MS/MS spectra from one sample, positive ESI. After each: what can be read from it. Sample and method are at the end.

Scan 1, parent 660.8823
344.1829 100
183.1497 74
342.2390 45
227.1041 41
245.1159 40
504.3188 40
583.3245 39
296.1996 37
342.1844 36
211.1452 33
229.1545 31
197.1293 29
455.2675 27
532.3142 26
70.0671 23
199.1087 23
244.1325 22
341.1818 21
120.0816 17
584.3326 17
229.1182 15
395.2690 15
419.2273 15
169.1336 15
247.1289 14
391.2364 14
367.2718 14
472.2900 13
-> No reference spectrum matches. No formula scored well. Low-mass fragments fit 120.0816 C8H10N+. Possible markers: 120.0816 (phenylalanine immonium). RT 3.6 min.

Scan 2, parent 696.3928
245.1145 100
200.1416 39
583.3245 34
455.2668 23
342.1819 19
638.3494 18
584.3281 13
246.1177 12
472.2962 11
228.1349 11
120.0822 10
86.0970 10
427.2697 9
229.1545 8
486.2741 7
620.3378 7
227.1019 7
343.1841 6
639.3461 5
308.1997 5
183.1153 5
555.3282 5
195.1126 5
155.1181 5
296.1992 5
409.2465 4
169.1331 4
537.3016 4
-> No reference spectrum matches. No formula scored well. Low-mass fragments fit 120.0822 C8H10N+, 86.0970 C5H12N+. RT 3.7 min.

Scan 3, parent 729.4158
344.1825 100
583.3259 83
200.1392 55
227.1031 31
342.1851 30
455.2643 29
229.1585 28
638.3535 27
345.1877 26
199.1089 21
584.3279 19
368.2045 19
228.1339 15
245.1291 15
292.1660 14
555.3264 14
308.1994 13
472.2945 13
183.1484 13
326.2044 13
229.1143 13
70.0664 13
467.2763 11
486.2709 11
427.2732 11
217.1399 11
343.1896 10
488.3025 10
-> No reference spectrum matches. No formula scored well. Losses from the precursor: C3H9NO2 to 638.3535. RT 3.7 min.

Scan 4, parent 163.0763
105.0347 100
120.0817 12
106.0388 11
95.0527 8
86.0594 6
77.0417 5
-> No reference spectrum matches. Ranked ion formulas (unconfirmed): C10H11O2+ (score 0.55, explains 42%). RT 3.8 min.

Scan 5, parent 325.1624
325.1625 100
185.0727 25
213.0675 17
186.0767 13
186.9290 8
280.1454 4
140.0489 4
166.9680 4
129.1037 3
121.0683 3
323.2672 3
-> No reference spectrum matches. Ranked ion formulas (unconfirmed): C13H21N6O4+ (score 0.11, explains 54%). Low-mass fragments fit 129.1037 C6H13N2O+. RT 4.0 min.

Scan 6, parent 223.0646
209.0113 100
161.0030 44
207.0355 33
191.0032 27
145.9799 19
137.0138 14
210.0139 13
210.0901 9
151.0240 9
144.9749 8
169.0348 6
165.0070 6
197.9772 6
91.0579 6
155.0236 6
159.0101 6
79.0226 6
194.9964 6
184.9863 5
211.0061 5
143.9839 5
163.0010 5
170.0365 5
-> Probably not a sample metabolite as such: iron adduct ion, FeC8H18NONa+. A better scan would help confirm this. RT 4.0 min.

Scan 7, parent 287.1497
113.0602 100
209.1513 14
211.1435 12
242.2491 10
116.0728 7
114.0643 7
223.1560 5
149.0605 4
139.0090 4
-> [M+H]+ of C14H22O6; best candidate, uncertain: C=C(C)C(=O)OCCOCCOCCOC(=O)C(=C)C. RT 4.3 min.
Candidates for C14H22O6 [M+H]+, with the chance of each: 53% C=C(C)C(=O)OCCOCCOCCOC(=O)C(=C)C | 47% none of these
Annotated peaks: 149.0605: C9H9O2+ (loss of C5H14O4) | 113.0602: C6H9O2+ (loss of C8H14O4)

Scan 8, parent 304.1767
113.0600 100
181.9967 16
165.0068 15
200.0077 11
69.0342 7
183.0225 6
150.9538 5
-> [M+NH4]+ of C14H22O6; best candidate, uncertain: C=C(C)C(=O)OCCOCCOCCOC(=O)C(=C)C. RT 4.3 min.
Candidates for C14H22O6 [M+NH4]+, with the chance of each: 63% C=C(C)C(=O)OCCOCCOCCOC(=O)C(=C)C | 37% none of these
Annotated peaks: 113.0600: C6H9O2+ (loss of C8H17NO4) | 69.0342: C4H5O+

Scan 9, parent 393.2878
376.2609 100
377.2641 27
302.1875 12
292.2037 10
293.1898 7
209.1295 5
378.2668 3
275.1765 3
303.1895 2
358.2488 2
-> [M+NH4]+ of C21H33N3O3; best candidate, uncertain: CC(C)(C)C(=O)Nc1cc(NC(=O)C(C)(C)C)cc(NC(=O)C(C)(C)C)c1. RT 4.4 min.
Candidates for C21H33N3O3 [M+NH4]+, with the chance of each: 67% CC(C)(C)C(=O)Nc1cc(NC(=O)C(C)(C)C)cc(NC(=O)C(C)(C)C)c1 | 5% N-[3,5-bis(2-methylbutanoylamino)phenyl]-2-methylbutanamide, CCC(C)C(=O)Nc1cc(NC(=O)C(C)CC)cc(NC(=O)C(C)CC)c1 | 28% none of these
Annotated peaks: 376.2609: C21H34N3O3+ (loss of NH3) | 292.2037: C16H26N3O2+ (loss of C5H11NO) | 209.1295: C11H17N2O2+ (loss of C10H20N2O)

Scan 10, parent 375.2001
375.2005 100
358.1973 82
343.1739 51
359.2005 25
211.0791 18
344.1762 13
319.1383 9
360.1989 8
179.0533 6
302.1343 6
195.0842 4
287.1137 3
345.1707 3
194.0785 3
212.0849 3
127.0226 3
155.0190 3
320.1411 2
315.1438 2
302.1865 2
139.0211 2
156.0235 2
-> Probably not a sample metabolite as such: iron adduct ion, FeC18H38NOCl+. RT 4.6 min.

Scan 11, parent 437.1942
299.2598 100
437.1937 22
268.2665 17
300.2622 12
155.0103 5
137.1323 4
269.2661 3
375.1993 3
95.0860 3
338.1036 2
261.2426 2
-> Tentative composition C24H30NaO6+. A better scan would help confirm this. Some main peaks are unassigned, so the spectrum may be mixed. RT 4.7 min.

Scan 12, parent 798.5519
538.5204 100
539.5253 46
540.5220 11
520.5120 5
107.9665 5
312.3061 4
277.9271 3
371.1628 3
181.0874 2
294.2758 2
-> C40H81NO12P+; most likely C40H80NO12P as [M+H]+. No structure assigned. Class: Sphingolipids. A better scan would help confirm this. RT 5.2 min.
Annotated peaks: 538.5204: C34H68NO3+ | 520.5120: C34H66NO2+

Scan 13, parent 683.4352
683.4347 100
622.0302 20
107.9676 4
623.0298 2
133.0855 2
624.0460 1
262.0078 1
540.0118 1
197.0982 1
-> Tentative composition C35H64NaO11+. Another ion of the same compound would help confirm this. RT 5.4 min.

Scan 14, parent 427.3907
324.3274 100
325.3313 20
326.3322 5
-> [M+H]+ of C25H50N2O3; a weak lead is carboxymethyl-dimethyl-[3-(octadecanoylamino)propyl]azanium, CCCCCCCCCCCCCCCCCC(=O)NCCC[N+](C)(C)CC(=O)[O-] or something close to it. RT 5.4 min.
Candidates for C25H50N2O3 [M+H]+, with the chance of each: 69% carboxymethyl-dimethyl-[3-(octadecanoylamino)propyl]azanium, CCCCCCCCCCCCCCCCCC(=O)NCCC[N+](C)(C)CC(=O)[O-] | 6% CC(C)CCCCCCCCCCCCCCC(=O)NCCC[N+](C)(C)CC(=O)[O-] | 25% none of these
Annotated peaks: 324.3274: C21H42NO+ (loss of C4H9NO2)

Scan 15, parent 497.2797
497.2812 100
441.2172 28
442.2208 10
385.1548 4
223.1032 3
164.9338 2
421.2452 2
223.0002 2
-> Tentative composition C24H41N4O5S+. A better scan would help confirm this. RT 5.7 min.

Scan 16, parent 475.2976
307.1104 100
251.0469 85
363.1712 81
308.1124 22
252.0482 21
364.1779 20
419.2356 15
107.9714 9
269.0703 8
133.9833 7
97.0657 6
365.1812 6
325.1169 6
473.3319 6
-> Tentative composition C28H44O4P+. A better scan would help confirm this. RT 5.8 min.

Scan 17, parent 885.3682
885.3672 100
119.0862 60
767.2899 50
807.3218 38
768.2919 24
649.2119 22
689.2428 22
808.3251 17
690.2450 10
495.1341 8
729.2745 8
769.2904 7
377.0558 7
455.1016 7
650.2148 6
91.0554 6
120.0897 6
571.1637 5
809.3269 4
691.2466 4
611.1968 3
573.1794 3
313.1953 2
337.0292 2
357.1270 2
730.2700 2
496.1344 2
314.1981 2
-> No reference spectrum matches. No formula scored well. Losses from the precursor: C6H6 to 807.3218. Low-mass fragments fit 119.0862 C9H11+, 91.0554 C7H7+. RT 6.6 min.

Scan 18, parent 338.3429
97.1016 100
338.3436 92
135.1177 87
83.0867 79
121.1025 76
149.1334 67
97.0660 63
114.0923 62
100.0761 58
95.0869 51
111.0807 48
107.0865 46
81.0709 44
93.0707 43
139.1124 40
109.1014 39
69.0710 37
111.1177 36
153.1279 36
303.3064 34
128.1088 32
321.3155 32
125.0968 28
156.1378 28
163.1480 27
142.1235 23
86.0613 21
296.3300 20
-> C22H44NO+; most likely C22H43NO as [M+H]+. No structure assigned. Class: Fatty Acyls. RT 6.8 min.
Annotated peaks: 338.3436: C22H44NO+ precursor | 303.3064: C22H39+ (loss of H2O + NH3) | 153.1279: C10H17O+ (loss of C12H27N) | 149.1334: C11H17+ (loss of C11H27NO) | 142.1235: C8H16NO+ (loss of C14H28) | 139.1124: C9H15O+ (loss of C13H29N) | 135.1177: C10H15+ | 128.1088: C7H14NO+ | 125.0968: C8H13O+ | 121.1025: C9H13+ | 114.0923: C6H12NO+ | 111.1177: C8H15+ | 111.0807: C7H11O+ | 109.1014: C8H13+ | 107.0865: C8H11+ | 100.0761: C5H10NO+ | 97.1016: C7H13+ | 97.0660: C6H9O+ | 95.0869: C7H11+ | 93.0707: C7H9+ | 86.0613: C4H8NO+ | 83.0867: C6H11+ | 81.0709: C6H9+ | 69.0710: C5H9+

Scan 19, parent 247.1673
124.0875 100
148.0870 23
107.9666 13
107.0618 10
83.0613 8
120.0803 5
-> Tentative composition C12H19N6+. RT 6.8 min.
Annotated peaks: 148.0870: C8H10N3+ (loss of C4H9N3) | 124.0875: C6H10N3+ (loss of C6H9N3) | 107.0618: C6H7N2+ (loss of C6H12N4) | 83.0613: C4H7N2+ (loss of C8H12N4)

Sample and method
Organism or sample type: Akkermansia muciniphila
MS platform: impact HD
Treatment: reference chemical compound mix
Material: bacterial culture
Time: 48 h
Extract: methanol-water (1:1)
Setting: anaerobic
Medium: diluted BHI
Strain: ATCC BAA-835
Project: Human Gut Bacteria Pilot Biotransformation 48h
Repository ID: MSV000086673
